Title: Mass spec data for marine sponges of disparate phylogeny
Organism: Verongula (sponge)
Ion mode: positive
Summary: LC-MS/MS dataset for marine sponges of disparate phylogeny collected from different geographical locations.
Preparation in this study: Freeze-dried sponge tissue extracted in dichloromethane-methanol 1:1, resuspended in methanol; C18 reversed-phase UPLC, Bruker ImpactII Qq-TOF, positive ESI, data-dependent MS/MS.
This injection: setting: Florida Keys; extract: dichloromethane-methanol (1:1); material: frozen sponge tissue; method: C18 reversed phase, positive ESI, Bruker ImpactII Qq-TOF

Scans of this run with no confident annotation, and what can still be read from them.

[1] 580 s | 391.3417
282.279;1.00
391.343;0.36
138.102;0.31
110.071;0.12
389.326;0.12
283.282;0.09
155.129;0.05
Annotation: Tentative composition C23H43N4O+. Another ion of the same compound would help confirm this.

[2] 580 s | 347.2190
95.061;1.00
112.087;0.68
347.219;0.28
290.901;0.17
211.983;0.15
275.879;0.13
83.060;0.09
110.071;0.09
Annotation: The ion is C19H32NaO4+. Another ion of the same compound would help confirm this. Much of the strong signal is not assigned to this ion.

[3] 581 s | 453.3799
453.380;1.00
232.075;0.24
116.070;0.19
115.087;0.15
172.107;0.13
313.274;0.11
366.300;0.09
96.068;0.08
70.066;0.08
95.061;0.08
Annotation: Fragments with one fitting formula: 172.107 C7H14N3O2+, 116.070 C5H10NO2+, 115.087 C5H11N2O+.

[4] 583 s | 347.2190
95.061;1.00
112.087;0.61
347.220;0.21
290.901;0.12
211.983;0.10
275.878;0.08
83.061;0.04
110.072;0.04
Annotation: The ion is C19H32NaO4+. Another ion of the same compound would help confirm this. Much of the strong signal is not assigned to this ion.

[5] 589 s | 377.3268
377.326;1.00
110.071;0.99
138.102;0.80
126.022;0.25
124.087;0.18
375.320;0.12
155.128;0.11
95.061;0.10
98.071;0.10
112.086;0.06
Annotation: Formula candidates: C22H41N4O+ (score 0.67, explains 77%). Top candidate: [M+H]+ of C22H40N4O. Fragments with one fitting formula: 138.102 C7H12N3+, 124.087 C6H10N3+, 110.071 C5H8N3+. Commonly read as 110.071 (histidine immonium), though other structures fit.

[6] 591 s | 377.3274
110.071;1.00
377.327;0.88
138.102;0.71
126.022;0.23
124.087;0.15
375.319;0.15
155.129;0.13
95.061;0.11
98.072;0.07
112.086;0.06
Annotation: Formula candidates: C22H41N4O+ (score 0.67, explains 81%). Top candidate: [M+H]+ of C22H40N4O. Fragments with one fitting formula: 138.102 C7H12N3+, 124.087 C6H10N3+, 110.071 C5H8N3+. Commonly read as 110.071 (histidine immonium), though other structures fit.

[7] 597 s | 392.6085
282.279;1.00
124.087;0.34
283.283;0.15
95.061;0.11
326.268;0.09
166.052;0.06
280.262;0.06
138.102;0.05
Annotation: Fragments with one fitting formula: 138.102 C7H12N3+, 124.087 C6H10N3+, 95.061 C5H7N2+.

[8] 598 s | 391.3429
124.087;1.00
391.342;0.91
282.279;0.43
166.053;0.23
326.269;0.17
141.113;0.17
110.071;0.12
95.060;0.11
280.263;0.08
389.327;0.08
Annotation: Tentative composition C23H43N4O+.
Candidates for C23H42N4O [M+H]+, with the chance of each: CCCCCCC=CCCCCCCCCC(=O)NCCCc1cnc(N)[nH]1 (in silico) 0.14; none of these 0.86

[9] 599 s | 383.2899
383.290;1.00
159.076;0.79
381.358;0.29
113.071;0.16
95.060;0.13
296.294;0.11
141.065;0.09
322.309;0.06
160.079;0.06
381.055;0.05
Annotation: Tentative composition C21H39N2O4+. This scan alone may not settle the call.

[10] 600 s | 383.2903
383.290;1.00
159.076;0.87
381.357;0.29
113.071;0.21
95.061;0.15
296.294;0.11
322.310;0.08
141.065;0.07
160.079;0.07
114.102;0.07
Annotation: Tentative composition C21H39N2O4+. This scan alone may not settle the call.

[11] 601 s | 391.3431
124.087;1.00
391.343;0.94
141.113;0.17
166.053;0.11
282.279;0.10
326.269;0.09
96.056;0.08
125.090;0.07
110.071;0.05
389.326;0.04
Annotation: Assigned ions: 282.279 C18H36NO+, 141.113 C6H13N4+, 124.087 C6H10N3+, 110.071 C5H8N3+, 96.056 C4H6N3+. Tentative composition C23H43N4O+.
Candidates for C23H42N4O [M+H]+, with the chance of each: CCCCCCC=CCCCCCCCCC(=O)NCCCc1cnc(N)[nH]1 (in silico) 0.14; none of these 0.86

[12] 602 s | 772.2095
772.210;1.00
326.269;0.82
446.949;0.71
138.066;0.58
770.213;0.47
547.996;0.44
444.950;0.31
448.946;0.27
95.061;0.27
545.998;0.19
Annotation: Fragments with one fitting formula: 138.066 C6H8N3O+, 95.061 C5H7N2+.

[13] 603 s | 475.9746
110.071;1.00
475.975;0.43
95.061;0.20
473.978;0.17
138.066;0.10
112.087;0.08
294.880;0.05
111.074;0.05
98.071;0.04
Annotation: Fragments with one fitting formula: 138.066 C6H8N3O+, 110.071 C5H8N3+, 95.061 C5H7N2+. Commonly read as 110.071 (histidine immonium), though other structures fit.

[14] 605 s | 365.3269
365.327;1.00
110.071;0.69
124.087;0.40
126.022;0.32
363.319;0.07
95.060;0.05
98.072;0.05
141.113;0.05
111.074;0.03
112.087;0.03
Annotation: Fragments with one fitting formula: 124.087 C6H10N3+, 110.071 C5H8N3+, 95.060 C5H7N2+. Commonly read as 110.071 (histidine immonium), though other structures fit.

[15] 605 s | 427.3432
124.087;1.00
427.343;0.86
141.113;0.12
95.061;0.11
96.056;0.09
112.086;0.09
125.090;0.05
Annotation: Formula candidates: C26H43N4O+ (score 0.70, explains 91%). Top candidate: [M+H]+ of C26H42N4O. Fragments with one fitting formula: 141.113 C6H13N4+, 124.087 C6H10N3+, 95.061 C5H7N2+.

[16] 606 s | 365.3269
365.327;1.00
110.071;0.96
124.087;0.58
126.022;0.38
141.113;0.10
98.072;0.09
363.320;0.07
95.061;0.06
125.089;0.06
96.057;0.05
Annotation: Fragments with one fitting formula: 141.113 C6H13N4+, 124.087 C6H10N3+, 110.071 C5H8N3+. Commonly read as 110.071 (histidine immonium), though other structures fit.

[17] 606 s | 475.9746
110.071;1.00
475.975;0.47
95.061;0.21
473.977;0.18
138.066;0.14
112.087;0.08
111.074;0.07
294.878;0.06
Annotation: Fragments with one fitting formula: 138.066 C6H8N3O+, 110.071 C5H8N3+, 95.061 C5H7N2+. Commonly read as 110.071 (histidine immonium), though other structures fit.

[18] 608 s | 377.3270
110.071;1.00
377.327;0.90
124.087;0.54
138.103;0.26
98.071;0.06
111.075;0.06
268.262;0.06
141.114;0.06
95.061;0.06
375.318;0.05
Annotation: Formula candidates: C22H41N4O+ (score 0.67, explains 83%). Top candidate: [M+H]+ of C22H40N4O. Under C22H41N4O+: fragment formulas: 138.103 C7H12N3+, 124.087 C6H10N3+, 110.071 C5H8N3+.

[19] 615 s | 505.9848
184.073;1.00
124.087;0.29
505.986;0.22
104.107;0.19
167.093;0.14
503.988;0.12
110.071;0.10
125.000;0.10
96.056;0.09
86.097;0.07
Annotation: Fragments with one fitting formula: 124.087 C6H10N3+, 110.071 C5H8N3+, 104.107 C5H14NO+. Commonly read as 104.107 (choline), though other structures fit.

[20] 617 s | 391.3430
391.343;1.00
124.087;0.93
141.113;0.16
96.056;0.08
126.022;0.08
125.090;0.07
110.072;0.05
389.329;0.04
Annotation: Tentative composition C23H43N4O+.
Candidates for C23H42N4O [M+H]+, with the chance of each: CCCCCCC=CCCCCCCCCC(=O)NCCCc1cnc(N)[nH]1 (in silico) 0.14; none of these 0.86

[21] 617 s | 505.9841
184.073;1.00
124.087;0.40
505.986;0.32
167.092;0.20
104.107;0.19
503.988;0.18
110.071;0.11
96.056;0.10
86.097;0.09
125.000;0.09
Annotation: Fragments with one fitting formula: 110.071 C5H8N3+, 104.107 C5H14NO+, 86.097 C5H12N+. Commonly read as 104.107 (choline), though other structures fit.

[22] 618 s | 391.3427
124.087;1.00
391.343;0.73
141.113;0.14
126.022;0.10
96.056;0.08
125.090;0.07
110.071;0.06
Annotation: Main product ions: 141.113 C6H13N4+, 124.087 C6H10N3+, 110.071 C5H8N3+, 96.056 C4H6N3+. Tentative composition C23H43N4O+.
Candidates for C23H42N4O [M+H]+, with the chance of each: CCCCCCC=CCCCCCCCCC(=O)NCCCc1cnc(N)[nH]1 (in silico) 0.14; none of these 0.86

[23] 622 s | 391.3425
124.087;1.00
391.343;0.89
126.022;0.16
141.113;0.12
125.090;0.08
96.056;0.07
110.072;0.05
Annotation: Tentative composition C23H43N4O+.
Candidates for C23H42N4O [M+H]+, with the chance of each: CCCCCCC=CCCCCCCCCC(=O)NCCCc1cnc(N)[nH]1 (in silico) 0.14; none of these 0.86

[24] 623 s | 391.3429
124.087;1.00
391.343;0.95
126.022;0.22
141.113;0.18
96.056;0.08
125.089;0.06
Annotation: Tentative composition C23H43N4O+.
Candidates for C23H42N4O [M+H]+, with the chance of each: CCCCCCC=CCCCCCCCCC(=O)NCCCc1cnc(N)[nH]1 (in silico) 0.14; none of these 0.86

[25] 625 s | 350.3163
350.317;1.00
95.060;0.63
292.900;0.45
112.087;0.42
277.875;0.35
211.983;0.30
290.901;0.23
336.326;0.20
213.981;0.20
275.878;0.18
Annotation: Likely formula C21H39N3O ([M+H]+, ion C21H40N3O+).

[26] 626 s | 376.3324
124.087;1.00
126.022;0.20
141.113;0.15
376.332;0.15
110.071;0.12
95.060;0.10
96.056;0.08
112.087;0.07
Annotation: A weak lead: FA 18:1 amide of histamine, C23H41N3O, [M+H]+.

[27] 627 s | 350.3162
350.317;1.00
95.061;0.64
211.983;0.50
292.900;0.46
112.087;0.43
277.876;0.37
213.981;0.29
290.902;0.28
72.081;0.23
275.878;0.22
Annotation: Likely formula C21H39N3O ([M+H]+, ion C21H40N3O+).

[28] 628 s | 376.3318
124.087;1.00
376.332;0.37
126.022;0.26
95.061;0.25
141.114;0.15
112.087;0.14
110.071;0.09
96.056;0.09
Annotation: Fragment formulas: 124.087 C6H10N3+, 95.061 C5H7N2+. A weak lead: FA 18:1 amide of histamine, C23H41N3O, [M+H]+.

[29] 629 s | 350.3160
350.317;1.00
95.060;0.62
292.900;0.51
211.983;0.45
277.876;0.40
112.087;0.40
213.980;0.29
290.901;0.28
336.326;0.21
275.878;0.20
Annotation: Likely formula C21H39N3O ([M+H]+, ion C21H40N3O+).

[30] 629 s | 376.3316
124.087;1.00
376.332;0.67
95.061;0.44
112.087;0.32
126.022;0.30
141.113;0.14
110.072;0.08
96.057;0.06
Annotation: Main product ions: 124.087 C6H10N3+, 95.061 C5H7N2+. A weak lead: FA 18:1 amide of histamine, C23H41N3O, [M+H]+.
